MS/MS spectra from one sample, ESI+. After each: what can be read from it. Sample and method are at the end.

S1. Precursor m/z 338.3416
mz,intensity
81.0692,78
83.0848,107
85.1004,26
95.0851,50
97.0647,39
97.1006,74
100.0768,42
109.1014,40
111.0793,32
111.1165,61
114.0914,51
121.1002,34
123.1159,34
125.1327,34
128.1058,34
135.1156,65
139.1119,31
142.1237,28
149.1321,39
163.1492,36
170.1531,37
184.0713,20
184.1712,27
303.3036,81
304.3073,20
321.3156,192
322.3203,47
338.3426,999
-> Precursor loses NH3 to 321.3156, H2O + NH3 to 303.3036. Peaks explained: 303.3036 C22H39+, 83.0848 C6H11+. Tentatively the lipid FA 22:1 amide (C22H43NO, [M+H]+). Retention time: 11.8 min.

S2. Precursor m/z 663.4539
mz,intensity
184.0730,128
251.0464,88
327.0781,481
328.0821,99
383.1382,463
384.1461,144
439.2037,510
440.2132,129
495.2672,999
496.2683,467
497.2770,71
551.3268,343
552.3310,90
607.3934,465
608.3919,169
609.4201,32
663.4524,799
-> Main product ions: 551.3268 C34H48O4P+, 327.0781 C18H16O4P+, 251.0464 C12H12O4P+. Ion formula C42H64O4P+; adduct and structure open. Retention time: 12.0 min.

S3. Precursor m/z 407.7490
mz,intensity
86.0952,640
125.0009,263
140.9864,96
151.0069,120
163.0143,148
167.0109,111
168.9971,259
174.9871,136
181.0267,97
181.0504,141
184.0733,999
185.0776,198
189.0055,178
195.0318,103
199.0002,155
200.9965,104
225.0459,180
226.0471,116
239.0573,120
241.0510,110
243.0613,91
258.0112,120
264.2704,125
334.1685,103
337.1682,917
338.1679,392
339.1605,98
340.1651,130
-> Unknown. Retention time: 12.0 min.

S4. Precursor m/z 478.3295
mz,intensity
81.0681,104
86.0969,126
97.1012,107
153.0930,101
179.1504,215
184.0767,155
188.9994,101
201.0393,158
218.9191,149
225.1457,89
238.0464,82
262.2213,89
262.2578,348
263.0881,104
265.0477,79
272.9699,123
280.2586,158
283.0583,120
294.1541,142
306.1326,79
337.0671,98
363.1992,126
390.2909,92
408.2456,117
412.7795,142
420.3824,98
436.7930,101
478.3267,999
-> Best ion formula, uncertain: C24H49NO6P+. This scan alone may not settle the call. Retention time: 11.8 min.

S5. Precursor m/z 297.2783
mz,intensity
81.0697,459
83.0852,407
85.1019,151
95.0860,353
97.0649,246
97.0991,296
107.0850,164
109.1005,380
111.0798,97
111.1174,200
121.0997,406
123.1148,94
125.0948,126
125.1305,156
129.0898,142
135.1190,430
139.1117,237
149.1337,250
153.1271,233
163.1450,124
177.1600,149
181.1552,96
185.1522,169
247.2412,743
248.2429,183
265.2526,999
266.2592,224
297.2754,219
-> Precursor loses CH4O to 265.2526. Peaks explained: 265.2526 C18H33O+, 247.2412 C18H31+, 83.0852 C6H11+, 81.0697 C6H9+. Ion C19H37O2+, likely [M+H]+ of C19H36O2; structure open. Class: Fatty Acyls. Retention time: 12.1 min.

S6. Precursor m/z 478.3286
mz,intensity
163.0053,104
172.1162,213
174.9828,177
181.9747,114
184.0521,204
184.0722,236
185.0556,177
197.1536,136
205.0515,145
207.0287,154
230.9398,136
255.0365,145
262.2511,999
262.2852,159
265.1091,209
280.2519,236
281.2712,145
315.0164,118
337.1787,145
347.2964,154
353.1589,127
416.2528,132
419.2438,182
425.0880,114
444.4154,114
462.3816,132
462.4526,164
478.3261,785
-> Best ion formula, uncertain: C24H49NO6P+. This scan alone may not settle the call. Retention time: 11.8 min.

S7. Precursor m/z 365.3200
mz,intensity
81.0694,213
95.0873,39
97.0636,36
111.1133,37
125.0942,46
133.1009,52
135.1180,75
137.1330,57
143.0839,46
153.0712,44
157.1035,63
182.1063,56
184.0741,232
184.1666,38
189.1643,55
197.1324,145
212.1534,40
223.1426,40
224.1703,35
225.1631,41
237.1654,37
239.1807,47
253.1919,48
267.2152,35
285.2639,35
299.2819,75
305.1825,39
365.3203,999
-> Fragments with one fitting formula: 133.1009 C10H13+, 81.0694 C6H9+. Retention time: 12.6 min.

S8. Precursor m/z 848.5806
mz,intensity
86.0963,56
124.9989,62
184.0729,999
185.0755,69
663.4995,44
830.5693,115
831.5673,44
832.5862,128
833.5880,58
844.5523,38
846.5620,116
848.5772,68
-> Precursor loses H2O to 830.5693. Peaks explained: 830.5693 C48H81NO8P+, 184.0729 C5H15NO4P+, 124.9989 C2H6O4P+. Probably PC 40:7;O, C48H82NO9P, as [M+H]+. Retention time: 11.8 min.

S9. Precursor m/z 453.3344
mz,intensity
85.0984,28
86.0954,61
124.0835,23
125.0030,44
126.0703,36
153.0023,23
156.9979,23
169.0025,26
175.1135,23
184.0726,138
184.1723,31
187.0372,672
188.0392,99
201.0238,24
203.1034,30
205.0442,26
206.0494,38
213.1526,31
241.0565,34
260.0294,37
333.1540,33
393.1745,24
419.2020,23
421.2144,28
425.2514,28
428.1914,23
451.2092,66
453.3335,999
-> Best ion formula, uncertain: C28H46NaO3+. Another ion of the same compound would help confirm this. Retention time: 13.0 min.

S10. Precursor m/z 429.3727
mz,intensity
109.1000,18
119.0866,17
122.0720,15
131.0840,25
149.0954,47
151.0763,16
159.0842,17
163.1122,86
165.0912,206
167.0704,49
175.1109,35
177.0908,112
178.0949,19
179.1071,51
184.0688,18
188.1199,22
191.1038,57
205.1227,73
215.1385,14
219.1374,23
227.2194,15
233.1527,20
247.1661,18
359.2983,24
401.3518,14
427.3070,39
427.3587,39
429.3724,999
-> Main product ions: 205.1227 C13H17O2+, 179.1071 C11H15O2+, 177.0908 C11H13O2+, 165.0912 C10H13O2+, 163.1122 C11H15O+, 149.0954 C10H13O+. Best ion formula, uncertain: C29H49O2+. Retention time: 12.8 min.

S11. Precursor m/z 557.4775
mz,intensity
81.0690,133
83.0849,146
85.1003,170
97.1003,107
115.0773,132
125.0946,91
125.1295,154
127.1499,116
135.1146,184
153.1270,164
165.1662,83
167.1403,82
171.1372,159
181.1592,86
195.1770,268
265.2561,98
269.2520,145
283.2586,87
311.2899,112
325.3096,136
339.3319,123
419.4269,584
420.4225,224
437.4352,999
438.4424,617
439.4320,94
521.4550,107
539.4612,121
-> Precursor loses 2 H2O to 521.4550. Fragments with one fitting formula: 171.1372 C10H19O2+, 153.1270 C10H17O+, 83.0849 C6H11+. Retention time: 12.4 min.

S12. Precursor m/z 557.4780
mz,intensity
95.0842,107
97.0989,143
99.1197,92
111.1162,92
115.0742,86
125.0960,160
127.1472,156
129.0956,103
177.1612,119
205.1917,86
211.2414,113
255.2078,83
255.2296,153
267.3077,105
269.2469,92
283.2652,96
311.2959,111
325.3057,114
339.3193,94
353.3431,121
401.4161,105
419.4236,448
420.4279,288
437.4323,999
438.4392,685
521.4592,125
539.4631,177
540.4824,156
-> Fragments with one fitting formula: 125.0960 C8H13O+, 111.1162 C8H15+. Retention time: 12.3 min.

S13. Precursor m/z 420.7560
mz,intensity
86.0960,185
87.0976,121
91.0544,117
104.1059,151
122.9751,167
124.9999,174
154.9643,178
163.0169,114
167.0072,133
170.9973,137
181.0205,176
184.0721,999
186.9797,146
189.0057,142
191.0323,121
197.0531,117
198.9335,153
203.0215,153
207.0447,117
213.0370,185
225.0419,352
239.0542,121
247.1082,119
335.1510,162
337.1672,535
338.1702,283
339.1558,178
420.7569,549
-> Fragments with one fitting formula: 91.0544 C7H7+, 86.0960 C5H12N+. Retention time: 12.6 min.

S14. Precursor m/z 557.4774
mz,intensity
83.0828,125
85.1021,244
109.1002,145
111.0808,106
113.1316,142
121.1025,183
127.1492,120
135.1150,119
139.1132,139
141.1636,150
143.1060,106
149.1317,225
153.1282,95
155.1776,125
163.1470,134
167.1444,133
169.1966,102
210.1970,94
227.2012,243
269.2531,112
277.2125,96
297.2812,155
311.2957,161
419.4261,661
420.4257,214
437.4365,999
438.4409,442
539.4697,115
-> Fragments with one fitting formula: 149.1317 C11H17+, 143.1060 C8H15O2+, 141.1636 C10H21+. Retention time: 12.4 min.

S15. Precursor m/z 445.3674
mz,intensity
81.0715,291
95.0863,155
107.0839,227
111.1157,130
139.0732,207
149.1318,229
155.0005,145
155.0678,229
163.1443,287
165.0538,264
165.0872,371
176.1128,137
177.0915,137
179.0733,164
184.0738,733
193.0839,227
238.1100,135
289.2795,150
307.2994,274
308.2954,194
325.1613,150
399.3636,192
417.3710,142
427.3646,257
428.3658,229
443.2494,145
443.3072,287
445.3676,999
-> Precursor loses CO to 417.3710. Fragments with one fitting formula: 149.1318 C11H17+. Retention time: 12.7 min.

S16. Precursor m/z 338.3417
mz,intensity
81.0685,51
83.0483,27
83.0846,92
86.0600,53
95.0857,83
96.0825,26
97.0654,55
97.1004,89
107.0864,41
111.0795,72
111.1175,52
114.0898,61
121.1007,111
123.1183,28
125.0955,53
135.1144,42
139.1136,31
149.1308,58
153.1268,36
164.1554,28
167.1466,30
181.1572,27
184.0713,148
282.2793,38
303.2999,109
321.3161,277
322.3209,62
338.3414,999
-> Precursor loses C4H8 to 282.2793. Fragments with one fitting formula: 125.0955 C8H13O+, 121.1007 C9H13+, 95.0857 C7H11+. Retention time: 11.8 min.

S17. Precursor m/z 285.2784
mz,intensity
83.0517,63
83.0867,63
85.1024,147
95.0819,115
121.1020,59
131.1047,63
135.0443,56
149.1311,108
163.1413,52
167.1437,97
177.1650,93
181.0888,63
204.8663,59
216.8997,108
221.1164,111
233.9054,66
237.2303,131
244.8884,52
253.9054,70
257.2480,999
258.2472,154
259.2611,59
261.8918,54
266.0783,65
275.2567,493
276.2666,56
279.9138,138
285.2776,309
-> Ion formula C18H37O2+; adduct and structure open. Retention time: 12.3 min.

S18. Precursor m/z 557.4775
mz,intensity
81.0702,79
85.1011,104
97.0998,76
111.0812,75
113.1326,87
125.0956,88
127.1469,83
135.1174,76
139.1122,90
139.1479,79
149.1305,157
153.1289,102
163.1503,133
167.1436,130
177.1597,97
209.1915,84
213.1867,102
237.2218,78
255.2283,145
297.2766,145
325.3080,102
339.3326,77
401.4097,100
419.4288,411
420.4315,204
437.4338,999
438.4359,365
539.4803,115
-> Fragments with one fitting formula: 125.0956 C8H13O+, 113.1326 C8H17+, 85.1011 C6H13+. Retention time: 12.3 min.

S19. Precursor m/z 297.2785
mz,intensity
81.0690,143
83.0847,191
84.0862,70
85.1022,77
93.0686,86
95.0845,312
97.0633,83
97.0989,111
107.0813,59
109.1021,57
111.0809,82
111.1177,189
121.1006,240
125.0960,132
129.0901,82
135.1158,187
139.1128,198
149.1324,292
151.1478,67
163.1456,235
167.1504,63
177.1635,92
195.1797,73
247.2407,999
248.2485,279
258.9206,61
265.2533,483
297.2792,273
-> Main product ions: 247.2407 C18H31+, 149.1324 C11H17+, 95.0845 C7H11+. Ion C19H37O2+, likely [M+H]+ of C19H36O2; structure open. Class: Fatty Acyls. Retention time: 12.1 min.

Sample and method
Source: Homo sapiens
Acquired on: maXis 4G
Preparation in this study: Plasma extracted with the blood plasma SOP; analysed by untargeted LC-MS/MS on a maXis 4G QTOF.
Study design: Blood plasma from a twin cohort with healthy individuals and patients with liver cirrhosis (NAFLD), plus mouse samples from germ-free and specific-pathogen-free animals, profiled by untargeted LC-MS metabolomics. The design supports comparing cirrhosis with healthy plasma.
Material: blood plasma
Clinical group: healthy
Study: Nobel twin study blood plasma
